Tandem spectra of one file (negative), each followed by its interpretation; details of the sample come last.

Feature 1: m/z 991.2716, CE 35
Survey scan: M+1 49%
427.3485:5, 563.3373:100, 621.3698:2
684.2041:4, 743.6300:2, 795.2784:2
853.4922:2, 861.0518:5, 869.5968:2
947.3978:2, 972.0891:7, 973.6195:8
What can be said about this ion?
Tentative composition C45H51O25-. This scan alone may not settle the call. RT = 45.6 min

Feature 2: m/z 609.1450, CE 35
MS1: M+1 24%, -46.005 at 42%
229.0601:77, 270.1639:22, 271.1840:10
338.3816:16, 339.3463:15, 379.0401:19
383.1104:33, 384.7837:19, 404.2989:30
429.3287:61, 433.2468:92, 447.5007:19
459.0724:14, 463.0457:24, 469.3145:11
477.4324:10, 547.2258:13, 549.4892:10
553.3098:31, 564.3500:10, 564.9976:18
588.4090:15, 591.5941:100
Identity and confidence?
Tentative composition C27H29O16-. This scan alone may not settle the call. Much of the strong signal is not assigned to this ion. RT = 45.8 min

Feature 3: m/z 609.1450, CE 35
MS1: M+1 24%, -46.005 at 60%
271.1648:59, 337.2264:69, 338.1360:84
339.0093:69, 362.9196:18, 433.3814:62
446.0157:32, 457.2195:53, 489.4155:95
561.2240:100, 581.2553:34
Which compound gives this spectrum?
Tentative composition C27H29O16-. This scan alone may not settle the call. Much of the strong signal is not assigned to this ion. RT = 45.7 min

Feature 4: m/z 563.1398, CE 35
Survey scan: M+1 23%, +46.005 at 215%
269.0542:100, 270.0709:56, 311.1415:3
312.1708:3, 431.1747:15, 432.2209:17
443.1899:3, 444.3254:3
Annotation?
The ion is C26H27O14-. This scan alone may not settle the call. Much of the strong signal is not assigned to this ion. RT = 45.9 min

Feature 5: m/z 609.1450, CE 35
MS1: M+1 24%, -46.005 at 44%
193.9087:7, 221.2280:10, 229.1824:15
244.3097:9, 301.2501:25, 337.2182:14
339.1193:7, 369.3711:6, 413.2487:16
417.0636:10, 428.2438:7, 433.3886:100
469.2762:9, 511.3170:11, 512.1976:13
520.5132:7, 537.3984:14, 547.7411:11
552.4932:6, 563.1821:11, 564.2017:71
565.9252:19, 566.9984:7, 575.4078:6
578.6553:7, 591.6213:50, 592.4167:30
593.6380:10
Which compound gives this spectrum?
Tentative composition C27H29O16-. Much of the strong signal is not assigned to this ion. RT = 45.8 min

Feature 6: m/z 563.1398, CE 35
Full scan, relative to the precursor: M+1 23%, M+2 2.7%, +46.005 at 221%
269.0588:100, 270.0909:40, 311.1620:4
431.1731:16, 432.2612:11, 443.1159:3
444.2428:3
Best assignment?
The ion is C26H27O14-. This scan alone may not settle the call. RT = 45.9 min

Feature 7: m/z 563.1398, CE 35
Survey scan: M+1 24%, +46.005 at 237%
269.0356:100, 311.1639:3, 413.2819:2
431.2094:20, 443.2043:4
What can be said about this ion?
The ion is C26H27O14-. This scan alone may not settle the call. Much of the strong signal is not assigned to this ion. RT = 45.8 min

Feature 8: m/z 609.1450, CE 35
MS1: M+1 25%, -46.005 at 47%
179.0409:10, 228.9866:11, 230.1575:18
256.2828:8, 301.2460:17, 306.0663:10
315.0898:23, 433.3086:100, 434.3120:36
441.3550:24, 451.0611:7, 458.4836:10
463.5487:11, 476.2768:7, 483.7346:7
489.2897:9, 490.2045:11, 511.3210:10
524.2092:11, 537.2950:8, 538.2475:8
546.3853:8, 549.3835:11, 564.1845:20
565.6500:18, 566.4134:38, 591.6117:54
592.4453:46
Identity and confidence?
Tentative composition C27H29O16-. Much of the strong signal is not assigned to this ion. RT = 45.8 min

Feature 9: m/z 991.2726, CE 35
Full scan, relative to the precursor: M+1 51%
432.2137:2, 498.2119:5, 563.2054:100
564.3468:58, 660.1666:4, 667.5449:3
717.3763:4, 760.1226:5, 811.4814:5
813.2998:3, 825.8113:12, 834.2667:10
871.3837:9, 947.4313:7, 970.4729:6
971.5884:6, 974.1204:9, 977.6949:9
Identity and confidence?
Likely formula C43H48O23 ([M+CH3COO]-, ion C45H51O25-). Estimated probability 0.74. RT = 45.8 min.
Structure candidates, most likely first: 0.11 COc1cc(C=CC(=O)OCC2OC(OC3C(Oc4c(-c5ccc(O)cc5)oc5cc(OC6OC(C)C(O)C(O)C6O)cc(O)c5c4=O)OC(CO)C(O)C3O)C(O)C(O)C2O)ccc1O as [M+CH3COO]- (in silico); 0.05 COc1cc(C=CC(=O)OCC2OC(OC3C(Oc4c(-c5ccc(O)cc5)oc5cc(O)cc(O)c5c4=O)OC(COC4OC(C)C(O)C(O)C4O)C(O)C3O)C(O)C(O)C2O)ccc1O as [M+CH3COO]-; 0.04 COc1cc(C=CC(=O)OC2C(C)OC(OC3C(Oc4c(-c5ccc(O)c(O)c5)oc5cc(O)cc(O)c5c4=O)OC(COC4OC(C)C(O)C(O)C4O)C(O)C3O)C(O)C2O)ccc1O as [M+CH3COO]-; 0.04 COc1cc(-c2oc3cc(OC4OC(C)C(O)C(O)C4O)cc(O)c3c(=O)c2OC2OC(CO)C(O)C(O)C2OC2OC(COC(=O)C=Cc3cc(OC)c(O)c(OC)c3)C(O)C(O)C2O)ccc1O as [M-H]-; 0.03 COc1cc(C=CC(=O)OCC2OC(OC3C(Oc4cc(O)c5c(=O)c(OC6OC(CO)C(O)C(O)C6O)c(-c6ccc(O)cc6)oc5c4)OC(C)C(O)C3O)C(O)C(O)C2O)ccc1O as [M+CH3COO]-; 0.73 not listed
Peaks: m/z 563.2054 C35H31O7-

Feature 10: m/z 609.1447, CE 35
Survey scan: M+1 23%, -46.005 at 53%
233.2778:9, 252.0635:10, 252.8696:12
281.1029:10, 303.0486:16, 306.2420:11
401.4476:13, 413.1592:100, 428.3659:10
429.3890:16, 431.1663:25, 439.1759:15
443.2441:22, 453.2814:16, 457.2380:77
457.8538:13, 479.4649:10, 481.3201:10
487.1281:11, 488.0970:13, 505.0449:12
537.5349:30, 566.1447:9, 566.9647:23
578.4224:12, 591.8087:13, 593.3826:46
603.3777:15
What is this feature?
Tentative composition C27H29O16-. Much of the strong signal is not assigned to this ion. RT = 45.6 min

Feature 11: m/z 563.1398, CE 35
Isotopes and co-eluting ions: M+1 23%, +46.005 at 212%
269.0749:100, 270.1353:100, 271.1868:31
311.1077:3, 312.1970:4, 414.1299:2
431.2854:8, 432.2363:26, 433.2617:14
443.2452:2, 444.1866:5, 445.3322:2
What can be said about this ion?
The ion is C26H27O14-. This scan alone may not settle the call. Much of the strong signal is not assigned to this ion. RT = 45.9 min

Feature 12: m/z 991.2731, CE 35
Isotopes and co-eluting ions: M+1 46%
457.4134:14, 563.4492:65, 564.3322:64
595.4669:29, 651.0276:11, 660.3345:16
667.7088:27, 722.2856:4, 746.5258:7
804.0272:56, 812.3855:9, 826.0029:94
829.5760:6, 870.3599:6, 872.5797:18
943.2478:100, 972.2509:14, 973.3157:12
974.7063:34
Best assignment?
Tentative composition C45H51O25-. This scan alone may not settle the call. Much of the strong signal is not assigned to this ion. RT = 45.8 min

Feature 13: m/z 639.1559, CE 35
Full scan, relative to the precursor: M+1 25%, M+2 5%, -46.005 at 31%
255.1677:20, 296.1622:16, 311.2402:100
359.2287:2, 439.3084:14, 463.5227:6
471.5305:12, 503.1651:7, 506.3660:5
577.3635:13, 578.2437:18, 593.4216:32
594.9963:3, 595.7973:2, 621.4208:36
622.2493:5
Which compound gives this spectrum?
The ion is C28H31O17-. Another ion of the same compound would help confirm this. Much of the strong signal is not assigned to this ion. RT = 46.0 min

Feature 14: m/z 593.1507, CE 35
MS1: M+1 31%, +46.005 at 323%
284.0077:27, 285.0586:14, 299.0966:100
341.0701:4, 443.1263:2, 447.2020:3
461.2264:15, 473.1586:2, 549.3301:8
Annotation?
Tentative composition C27H29O15-. Another ion of the same compound would help confirm this. RT = 46.0 min

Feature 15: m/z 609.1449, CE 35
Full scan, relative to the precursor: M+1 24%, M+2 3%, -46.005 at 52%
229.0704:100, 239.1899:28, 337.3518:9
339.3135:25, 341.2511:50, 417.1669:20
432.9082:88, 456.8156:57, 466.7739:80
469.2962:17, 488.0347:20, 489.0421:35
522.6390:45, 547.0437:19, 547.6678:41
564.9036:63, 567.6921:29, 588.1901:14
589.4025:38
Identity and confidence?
Tentative composition C27H29O16-. This scan alone may not settle the call. Much of the strong signal is not assigned to this ion. RT = 45.7 min

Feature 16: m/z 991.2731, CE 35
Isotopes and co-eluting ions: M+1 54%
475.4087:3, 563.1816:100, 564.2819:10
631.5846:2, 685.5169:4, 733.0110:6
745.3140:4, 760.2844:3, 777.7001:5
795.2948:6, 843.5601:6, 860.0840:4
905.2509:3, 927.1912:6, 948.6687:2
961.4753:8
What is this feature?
Tentative composition C45H51O25-. This scan alone may not settle the call. Estimated probability 0.73. RT = 45.8 min.
Structure candidates for C43H48O23 [M+CH3COO]-, most likely first: 0.07 COc1cc(C=CC(=O)OCC2OC(OC3C(Oc4c(-c5ccc(O)cc5)oc5cc(OC6OC(C)C(O)C(O)C6O)cc(O)c5c4=O)OC(CO)C(O)C3O)C(O)C(O)C2O)ccc1O (in silico); 0.03 COc1cc(C=CC(=O)OCC2OC(OC3C(Oc4c(-c5ccc(O)cc5)oc5cc(O)cc(O)c5c4=O)OC(COC4OC(C)C(O)C(O)C4O)C(O)C3O)C(O)C(O)C2O)ccc1O; 0.90 not listed
Peaks: m/z 563.1816 C20H35O18-

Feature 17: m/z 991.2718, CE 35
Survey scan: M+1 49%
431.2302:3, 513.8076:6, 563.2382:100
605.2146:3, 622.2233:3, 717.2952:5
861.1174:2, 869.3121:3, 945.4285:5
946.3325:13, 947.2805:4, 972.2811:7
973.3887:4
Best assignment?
Tentative composition C45H51O25-. This scan alone may not settle the call. RT = 45.7 min

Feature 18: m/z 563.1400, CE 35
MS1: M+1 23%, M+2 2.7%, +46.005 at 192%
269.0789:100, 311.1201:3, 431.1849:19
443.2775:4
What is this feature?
The ion is C26H27O14-. This scan alone may not settle the call. Much of the strong signal is not assigned to this ion. RT = 45.7 min

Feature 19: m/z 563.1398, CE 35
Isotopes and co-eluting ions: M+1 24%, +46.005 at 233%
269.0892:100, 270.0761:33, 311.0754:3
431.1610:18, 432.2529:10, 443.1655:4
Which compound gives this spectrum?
The ion is C26H27O14-. This scan alone may not settle the call. RT = 45.9 min

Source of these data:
Listed for the study as a whole: Petroselinum crispum, blank sample
Acquired on: LTQ-FT (Thermo Fisher Scientific)
Sample: treatment: cultivation shelf grown; cultivar: Paramount; organism: Petroselinum crispum; tissue: root
Study: LC-MS analysis of parsley
